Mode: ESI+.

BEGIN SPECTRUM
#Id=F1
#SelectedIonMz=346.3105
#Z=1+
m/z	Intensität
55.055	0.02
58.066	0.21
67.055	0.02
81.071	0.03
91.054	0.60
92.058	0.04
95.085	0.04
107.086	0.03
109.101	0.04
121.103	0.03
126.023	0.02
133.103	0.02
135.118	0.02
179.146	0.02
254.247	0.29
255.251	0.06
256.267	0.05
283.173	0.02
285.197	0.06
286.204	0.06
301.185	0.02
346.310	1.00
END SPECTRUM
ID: [M]+ of C23H40NO; a weak lead is CC(=O)CCCCCCCCCCCC[N+](C)(C)Cc1ccccc1 or something close to it. Estimated probability 0.68. tR 273 s.
Chance of each structure for C23H40NO [M]+: CC(=O)CCCCCCCCCCCC[N+](C)(C)Cc1ccccc1 0.68; none of these 0.32
Annotated peaks: m/z 58.066 C3H8N+; m/z 81.071 C6H9+; m/z 91.054 C7H7+; m/z 95.085 C7H11+; m/z 107.086 C8H11+; m/z 109.101 C8H13+; m/z 254.247 C16H32NO+; m/z 346.310 C23H40NO+ (precursor)

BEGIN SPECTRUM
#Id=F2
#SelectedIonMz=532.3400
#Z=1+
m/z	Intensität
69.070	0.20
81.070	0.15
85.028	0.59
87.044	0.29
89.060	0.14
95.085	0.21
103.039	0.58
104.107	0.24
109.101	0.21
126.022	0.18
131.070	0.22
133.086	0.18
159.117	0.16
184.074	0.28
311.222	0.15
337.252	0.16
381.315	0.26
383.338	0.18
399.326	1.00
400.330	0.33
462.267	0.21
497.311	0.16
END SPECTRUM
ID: Low-mass fragments fit 159.117 C12H15+, 109.101 C8H13+, 104.107 C5H14NO+, 103.039 C4H7O3+, 95.085 C7H11+, 89.060 C4H9O2+, 87.044 C4H7O2+, 85.028 C4H5O2+, 81.070 C6H9+, 69.070 C5H9+. Often a marker: 104.107 (choline); isomers are possible. Formula: undetermined. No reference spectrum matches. tR 274 s.

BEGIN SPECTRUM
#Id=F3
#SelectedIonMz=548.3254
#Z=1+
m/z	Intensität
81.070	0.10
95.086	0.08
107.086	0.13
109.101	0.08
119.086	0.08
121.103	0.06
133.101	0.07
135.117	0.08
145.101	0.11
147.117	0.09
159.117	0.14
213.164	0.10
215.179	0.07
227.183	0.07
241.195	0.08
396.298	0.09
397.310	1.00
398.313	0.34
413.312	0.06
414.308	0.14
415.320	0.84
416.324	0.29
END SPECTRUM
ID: Likely formula C27H46O8S ([M+NH4]+, ion C27H50NO8S+). tR 275 s.

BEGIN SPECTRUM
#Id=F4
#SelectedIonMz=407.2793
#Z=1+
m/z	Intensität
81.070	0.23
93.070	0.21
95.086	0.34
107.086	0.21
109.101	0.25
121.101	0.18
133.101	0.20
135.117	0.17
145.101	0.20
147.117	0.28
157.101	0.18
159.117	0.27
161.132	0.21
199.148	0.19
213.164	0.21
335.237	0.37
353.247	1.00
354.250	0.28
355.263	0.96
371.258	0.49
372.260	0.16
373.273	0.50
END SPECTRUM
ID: Likely formula C24H38O5 ([M+H]+, ion C24H39O5+). Class: Steroids and steroid derivatives. Estimated probability 0.88. tR 275 s.
Chance of each structure for C24H38O5 [M+H]+: 3-Dehydrocholic acid, CC(CCC(=O)O)C1CCC2C3C(O)CC4CC(=O)CCC4(C)C3CC(O)C12C 0.18; 6alpha,7alpha-Dihydroxy-3-oxo-5beta-cholan-24-oic Acid, CC(CCC(=O)O)C1CCC2C3C(O)C(O)C4CC(=O)CCC4(C)C3CCC12C 0.08; CC(CCC(=O)O)C1CCC2C3C(O)CC4CC(O)CCC4(C)C3C(=O)CC12C 0.04; CC(CCC(=O)O)C1CC(=O)C2C3CCC4CC(O)CCC4(C)C3CC(O)C12C 0.03; none of these 0.67
Annotated peaks: m/z 81.070 C6H9+; m/z 93.070 C7H9+; m/z 95.086 C7H11+; m/z 107.086 C8H11+; m/z 109.101 C8H13+; m/z 121.101 C9H13+; m/z 133.101 C10H13+; m/z 135.117 C10H15+; m/z 145.101 C11H13+; m/z 147.117 C11H15+; m/z 157.101 C12H13+; m/z 159.117 C12H15+; m/z 161.132 C12H17+; m/z 199.148 C15H19+; m/z 213.164 C16H21+; m/z 335.237 C24H31O+; m/z 353.247 C24H33O2+; m/z 371.258 C24H35O3+

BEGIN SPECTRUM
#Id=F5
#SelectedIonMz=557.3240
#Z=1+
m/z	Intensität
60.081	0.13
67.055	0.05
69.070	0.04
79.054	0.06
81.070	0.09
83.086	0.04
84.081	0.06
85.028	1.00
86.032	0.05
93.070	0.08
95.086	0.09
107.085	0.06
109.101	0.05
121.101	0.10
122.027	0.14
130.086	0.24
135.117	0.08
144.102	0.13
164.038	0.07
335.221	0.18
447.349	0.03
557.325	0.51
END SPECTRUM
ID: Low-mass fragments fit 135.117 C10H15+, 121.101 C9H13+, 109.101 C8H13+, 107.085 C8H11+, 95.086 C7H11+, 93.070 C7H9+, 85.028 C4H5O2+, 84.081 C5H10N+, 81.070 C6H9+, 79.054 C6H7+, 67.055 C5H7+, 60.081 C3H10N+. Often a marker: 85.028 (the acylcarnitine marker); isomers are possible. Formula: undetermined. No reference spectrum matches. tR 276 s.

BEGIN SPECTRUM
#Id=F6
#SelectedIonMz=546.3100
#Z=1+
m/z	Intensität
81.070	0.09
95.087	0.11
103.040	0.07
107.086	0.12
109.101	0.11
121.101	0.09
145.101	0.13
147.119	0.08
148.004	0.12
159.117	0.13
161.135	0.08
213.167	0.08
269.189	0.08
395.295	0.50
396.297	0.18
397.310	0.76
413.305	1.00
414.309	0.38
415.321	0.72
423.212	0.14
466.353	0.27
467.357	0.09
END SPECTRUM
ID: Ion formula probably C27H48NO8S+. A better scan would help confirm this. tR 276 s.

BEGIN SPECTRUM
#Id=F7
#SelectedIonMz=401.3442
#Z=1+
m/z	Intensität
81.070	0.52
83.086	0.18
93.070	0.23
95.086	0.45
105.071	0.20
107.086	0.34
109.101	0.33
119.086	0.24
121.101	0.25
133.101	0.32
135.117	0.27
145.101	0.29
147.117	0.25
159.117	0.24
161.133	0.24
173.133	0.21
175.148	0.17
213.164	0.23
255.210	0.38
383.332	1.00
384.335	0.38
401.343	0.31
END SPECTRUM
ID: Precursor loses H2O to 383.332. Low-mass fragments fit 173.133 C13H17+, 161.133 C12H17+, 159.117 C12H15+, 147.117 C11H15+, 145.101 C11H13+, 135.117 C10H15+, 133.101 C10H13+, 121.101 C9H13+, 119.086 C9H11+, 109.101 C8H13+, 107.086 C8H11+, 95.086 C7H11+, 93.070 C7H9+, 83.086 C6H11+, 81.070 C6H9+. Candidate ion formulas, none certain: C24H49O2S+, score 0.10. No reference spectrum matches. tR 277 s.

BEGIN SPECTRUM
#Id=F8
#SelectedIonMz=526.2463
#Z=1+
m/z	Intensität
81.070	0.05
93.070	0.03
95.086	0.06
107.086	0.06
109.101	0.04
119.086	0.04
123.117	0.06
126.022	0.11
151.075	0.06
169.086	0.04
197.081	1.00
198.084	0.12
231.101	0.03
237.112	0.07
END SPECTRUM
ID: Low-mass fragments fit 123.117 C9H15+, 107.086 C8H11+, 95.086 C7H11+. Formula: undetermined. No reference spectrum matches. tR 277 s.

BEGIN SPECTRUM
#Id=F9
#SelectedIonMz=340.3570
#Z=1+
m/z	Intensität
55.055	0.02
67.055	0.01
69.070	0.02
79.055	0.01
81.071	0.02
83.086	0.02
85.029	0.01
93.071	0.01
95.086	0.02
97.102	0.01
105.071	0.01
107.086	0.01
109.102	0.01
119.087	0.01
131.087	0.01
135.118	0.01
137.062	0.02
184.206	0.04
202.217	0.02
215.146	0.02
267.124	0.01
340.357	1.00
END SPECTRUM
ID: Likely formula C22H45NO ([M+H]+, ion C22H46NO+). Estimated probability 0.72. tR 280 s.
Annotated peaks: m/z 55.055 C4H7+; m/z 67.055 C5H7+; m/z 69.070 C5H9+; m/z 79.055 C6H7+; m/z 81.071 C6H9+; m/z 83.086 C6H11+; m/z 93.071 C7H9+; m/z 95.086 C7H11+; m/z 97.102 C7H13+; m/z 107.086 C8H11+; m/z 109.102 C8H13+; m/z 135.118 C10H15+; m/z 184.206 C12H26N+; m/z 202.217 C12H28NO+; m/z 340.357 C22H46NO+ (precursor)

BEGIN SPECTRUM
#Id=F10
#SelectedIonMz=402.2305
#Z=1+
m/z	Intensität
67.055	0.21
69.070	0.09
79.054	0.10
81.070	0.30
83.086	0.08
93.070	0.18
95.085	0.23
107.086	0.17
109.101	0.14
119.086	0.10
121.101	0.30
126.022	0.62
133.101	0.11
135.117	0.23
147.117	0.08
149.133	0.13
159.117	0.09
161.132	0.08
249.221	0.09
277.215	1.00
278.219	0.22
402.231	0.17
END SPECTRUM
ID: Tentatively the lipid FA 18:3;O amide of taurine (C20H35NO5S, [M+H]+). Estimated probability 0.62. tR 282 s.
Annotated peaks: m/z 67.055 C5H7+; m/z 69.070 C5H9+; m/z 79.054 C6H7+; m/z 81.070 C6H9+; m/z 83.086 C6H11+; m/z 93.070 C7H9+; m/z 95.085 C7H11+; m/z 107.086 C8H11+; m/z 109.101 C8H13+; m/z 119.086 C9H11+; m/z 121.101 C9H13+; m/z 126.022 C2H8NO3S+; m/z 133.101 C10H13+; m/z 135.117 C10H15+; m/z 147.117 C11H15+; m/z 149.133 C11H17+; m/z 159.117 C12H15+; m/z 161.132 C12H17+; m/z 249.221 C17H29O+; m/z 277.215 C18H29O2+; m/z 402.231 C20H36NO5S+ (precursor)

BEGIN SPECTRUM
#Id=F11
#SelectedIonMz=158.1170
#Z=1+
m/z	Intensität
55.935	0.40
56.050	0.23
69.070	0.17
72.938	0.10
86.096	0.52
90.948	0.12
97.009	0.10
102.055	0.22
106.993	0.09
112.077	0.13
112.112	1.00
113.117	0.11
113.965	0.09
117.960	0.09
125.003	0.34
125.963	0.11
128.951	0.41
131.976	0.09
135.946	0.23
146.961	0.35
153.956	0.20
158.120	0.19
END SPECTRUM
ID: Likely formula C8H15NO2 ([M+H]+, ion C8H16NO2+). tR 283 s.

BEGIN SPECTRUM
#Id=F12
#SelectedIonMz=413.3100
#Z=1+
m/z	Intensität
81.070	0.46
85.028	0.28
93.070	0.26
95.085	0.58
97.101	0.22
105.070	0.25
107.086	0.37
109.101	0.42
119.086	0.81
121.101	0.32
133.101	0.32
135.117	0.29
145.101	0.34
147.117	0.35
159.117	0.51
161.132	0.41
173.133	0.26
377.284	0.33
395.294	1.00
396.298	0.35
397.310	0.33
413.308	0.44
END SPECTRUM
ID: Low-mass fragments fit 173.133 C13H17+, 161.132 C12H17+, 159.117 C12H15+, 147.117 C11H15+, 145.101 C11H13+, 135.117 C10H15+, 133.101 C10H13+, 121.101 C9H13+, 119.086 C9H11+, 109.101 C8H13+, 107.086 C8H11+, 105.070 C8H9+, 97.101 C7H13+, 95.085 C7H11+, 93.070 C7H9+, 85.028 C4H5O2+, 81.070 C6H9+. Formula: undetermined. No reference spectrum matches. tR 284 s.

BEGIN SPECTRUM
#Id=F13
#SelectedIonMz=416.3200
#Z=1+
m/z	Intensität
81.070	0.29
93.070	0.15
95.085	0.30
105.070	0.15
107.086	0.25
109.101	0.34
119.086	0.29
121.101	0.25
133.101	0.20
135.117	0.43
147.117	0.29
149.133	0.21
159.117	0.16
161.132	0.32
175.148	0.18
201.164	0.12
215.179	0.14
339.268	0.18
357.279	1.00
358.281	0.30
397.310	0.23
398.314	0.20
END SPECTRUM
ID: Low-mass fragments fit 161.132 C12H17+, 159.117 C12H15+, 149.133 C11H17+, 147.117 C11H15+, 135.117 C10H15+, 133.101 C10H13+, 121.101 C9H13+, 119.086 C9H11+, 109.101 C8H13+, 107.086 C8H11+, 105.070 C8H9+, 95.085 C7H11+, 93.070 C7H9+, 81.070 C6H9+. Formula: undetermined. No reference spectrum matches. tR 285 s.

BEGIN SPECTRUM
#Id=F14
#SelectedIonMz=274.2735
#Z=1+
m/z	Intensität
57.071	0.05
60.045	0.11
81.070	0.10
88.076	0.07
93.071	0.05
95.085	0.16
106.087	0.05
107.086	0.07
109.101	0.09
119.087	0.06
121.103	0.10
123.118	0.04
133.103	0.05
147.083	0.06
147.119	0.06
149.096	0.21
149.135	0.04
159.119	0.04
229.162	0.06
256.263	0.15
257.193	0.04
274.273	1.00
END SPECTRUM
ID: Ion formula probably C16H36NO2+. Estimated probability 0.82. tR 286 s.
Chance of each structure for C16H35NO2 [M+H]+: Lauryldiethanolamine, CCCCCCCCCCCCN(CCO)CCO 0.15; none of these 0.85
Annotated peaks: m/z 57.071 C4H9+; m/z 60.045 C2H6NO+; m/z 81.070 C6H9+; m/z 88.076 C4H10NO+; m/z 93.071 C7H9+; m/z 95.085 C7H11+; m/z 106.087 C4H12NO2+; m/z 107.086 C8H11+; m/z 109.101 C8H13+; m/z 256.263 C16H34NO+; m/z 274.273 C16H36NO2+ (precursor)

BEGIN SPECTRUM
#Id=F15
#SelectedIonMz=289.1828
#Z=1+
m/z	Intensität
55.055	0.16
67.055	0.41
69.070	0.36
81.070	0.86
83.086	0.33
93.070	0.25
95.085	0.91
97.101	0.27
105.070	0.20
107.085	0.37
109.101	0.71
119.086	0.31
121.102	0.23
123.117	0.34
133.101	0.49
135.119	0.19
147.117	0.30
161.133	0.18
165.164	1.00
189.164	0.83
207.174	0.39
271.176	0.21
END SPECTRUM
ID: Candidate ion formulas, none certain: C15H29O3S+, score 0.58. If C15H29O3S+: fragment formulas: 207.174 C14H23O+, 189.164 C14H21+, 165.164 C12H21+, 161.133 C12H17+, 147.117 C11H15+, 133.101 C10H13+, 123.117 C9H15+, 121.102 C9H13+, 119.086 C9H11+, 109.101 C8H13+, 107.085 C8H11+, 105.070 C8H9+, 97.101 C7H13+, 95.085 C7H11+, 93.070 C7H9+, 83.086 C6H11+, 81.070 C6H9+, 69.070 C5H9+, 67.055 C5H7+, 55.055 C4H7+. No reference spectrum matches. tR 286 s.

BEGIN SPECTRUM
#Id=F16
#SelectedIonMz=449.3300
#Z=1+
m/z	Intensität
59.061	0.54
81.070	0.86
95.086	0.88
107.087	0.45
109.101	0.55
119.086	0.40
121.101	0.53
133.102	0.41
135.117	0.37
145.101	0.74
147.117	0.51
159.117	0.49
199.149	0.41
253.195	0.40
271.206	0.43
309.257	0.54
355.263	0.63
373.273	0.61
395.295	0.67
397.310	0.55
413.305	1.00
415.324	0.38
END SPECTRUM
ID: Low-mass fragments fit 159.117 C12H15+, 147.117 C11H15+, 145.101 C11H13+, 135.117 C10H15+, 133.102 C10H13+, 121.101 C9H13+, 119.086 C9H11+, 109.101 C8H13+, 95.086 C7H11+, 81.070 C6H9+, 59.061 C2H7N2+. Formula: undetermined. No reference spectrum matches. tR 286 s.

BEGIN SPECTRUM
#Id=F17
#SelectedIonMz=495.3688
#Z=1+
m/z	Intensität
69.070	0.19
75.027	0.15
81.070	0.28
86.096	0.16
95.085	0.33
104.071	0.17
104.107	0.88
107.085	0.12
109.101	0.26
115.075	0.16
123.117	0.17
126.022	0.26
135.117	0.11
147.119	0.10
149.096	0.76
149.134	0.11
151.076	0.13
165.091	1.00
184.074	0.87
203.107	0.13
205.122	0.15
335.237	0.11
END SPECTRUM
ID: Low-mass fragments fit 135.117 C10H15+, 123.117 C9H15+, 109.101 C8H13+, 107.085 C8H11+, 104.107 C5H14NO+, 104.071 C4H10NO2+, 95.085 C7H11+, 86.096 C5H12N+, 81.070 C6H9+, 69.070 C5H9+. Often a marker: 104.107 (choline); isomers are possible. Formula: undetermined. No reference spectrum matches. tR 287 s.

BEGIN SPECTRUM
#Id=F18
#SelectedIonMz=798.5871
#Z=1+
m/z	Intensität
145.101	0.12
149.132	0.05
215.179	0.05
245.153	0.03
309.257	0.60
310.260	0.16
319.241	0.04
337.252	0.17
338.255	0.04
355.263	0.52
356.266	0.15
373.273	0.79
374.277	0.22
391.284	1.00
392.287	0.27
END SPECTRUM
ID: Likely 12-Ketolithocholic acid, CC(CCC(=O)O)C1CCC2C3CCC4CC(O)CCC4(C)C3CC(=O)C12C or a close isomer (C24H38O4, [2M+NH4]+). Class: Steroids and steroid derivatives. This ion alone may not settle the call. Estimated probability 0.77. tR 288 s.
Annotated peaks: m/z 145.101 C11H13+; m/z 149.132 C11H17+; m/z 215.179 C16H23+; m/z 309.257 C23H33+; m/z 319.241 C24H31+; m/z 337.252 C24H33O+; m/z 355.263 C24H35O2+; m/z 373.273 C24H37O3+; m/z 391.284 C24H39O4+

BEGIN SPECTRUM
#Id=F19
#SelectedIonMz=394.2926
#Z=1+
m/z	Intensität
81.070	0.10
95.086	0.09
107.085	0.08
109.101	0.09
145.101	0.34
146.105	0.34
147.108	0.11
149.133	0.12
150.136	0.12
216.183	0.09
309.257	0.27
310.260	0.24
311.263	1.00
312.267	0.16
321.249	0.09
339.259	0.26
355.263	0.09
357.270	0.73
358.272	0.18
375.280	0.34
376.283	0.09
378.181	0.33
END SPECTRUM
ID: Low-mass fragments fit 149.133 C11H17+, 145.101 C11H13+, 109.101 C8H13+, 107.085 C8H11+, 95.086 C7H11+, 81.070 C6H9+. Formula: undetermined. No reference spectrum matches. tR 289 s.

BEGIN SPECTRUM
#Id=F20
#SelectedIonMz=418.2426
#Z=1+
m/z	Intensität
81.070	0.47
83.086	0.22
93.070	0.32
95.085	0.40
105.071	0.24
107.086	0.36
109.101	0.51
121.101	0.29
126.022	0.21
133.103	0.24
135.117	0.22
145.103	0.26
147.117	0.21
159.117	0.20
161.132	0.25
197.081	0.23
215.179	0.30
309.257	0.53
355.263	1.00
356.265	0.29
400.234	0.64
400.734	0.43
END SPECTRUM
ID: Precursor loses H2O to 400.234. Low-mass fragments fit 161.132 C12H17+, 159.117 C12H15+, 147.117 C11H15+, 135.117 C10H15+, 121.101 C9H13+, 109.101 C8H13+, 107.086 C8H11+, 95.085 C7H11+, 93.070 C7H9+, 83.086 C6H11+, 81.070 C6H9+. Formula: undetermined. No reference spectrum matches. tR 289 s.

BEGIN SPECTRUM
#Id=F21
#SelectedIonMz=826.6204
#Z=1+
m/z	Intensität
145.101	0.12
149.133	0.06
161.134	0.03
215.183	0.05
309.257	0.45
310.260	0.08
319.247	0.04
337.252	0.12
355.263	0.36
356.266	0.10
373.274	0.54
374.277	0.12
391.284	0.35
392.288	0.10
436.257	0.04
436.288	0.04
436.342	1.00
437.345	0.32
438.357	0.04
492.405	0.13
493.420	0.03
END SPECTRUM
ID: Ion formula probably C50H84NO8+. This ion alone may not settle the call. Estimated probability 0.69. tR 289 s.
Annotated peaks: m/z 145.101 C11H13+; m/z 149.133 C11H17+; m/z 309.257 C23H33+; m/z 337.252 C24H33O+; m/z 355.263 C24H35O2+; m/z 373.274 C24H37O3+; m/z 391.284 C24H39O4+; m/z 436.342 C26H46NO4+; m/z 438.357 C26H48NO4+; m/z 492.405 C30H54NO4+

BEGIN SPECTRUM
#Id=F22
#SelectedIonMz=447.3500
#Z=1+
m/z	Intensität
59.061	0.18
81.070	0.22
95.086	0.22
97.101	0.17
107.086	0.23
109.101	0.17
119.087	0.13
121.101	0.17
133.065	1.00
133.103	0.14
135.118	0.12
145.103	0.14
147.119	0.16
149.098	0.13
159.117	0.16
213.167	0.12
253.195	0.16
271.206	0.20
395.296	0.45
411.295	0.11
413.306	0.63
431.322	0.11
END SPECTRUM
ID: Ion formula probably C28H47O4+. Estimated probability 0.70. tR 290 s.
Annotated peaks: m/z 81.070 C6H9+; m/z 95.086 C7H11+; m/z 97.101 C7H13+; m/z 107.086 C8H11+; m/z 109.101 C8H13+; m/z 121.101 C9H13+; m/z 133.065 C9H9O+; m/z 159.117 C12H15+; m/z 271.206 C19H27O+; m/z 395.296 C27H39O2+; m/z 413.306 C27H41O3+

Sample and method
Species: Mus musculus
Mass spectrometer: Q Exactive
Material: feces
Time: age 11.5 weeks
Treatment: air (control)
Method: RPLC positive mode Q Exactive
Genotype: Ldlr knockout
Health: healthy
Medium: high-fat diet
Project: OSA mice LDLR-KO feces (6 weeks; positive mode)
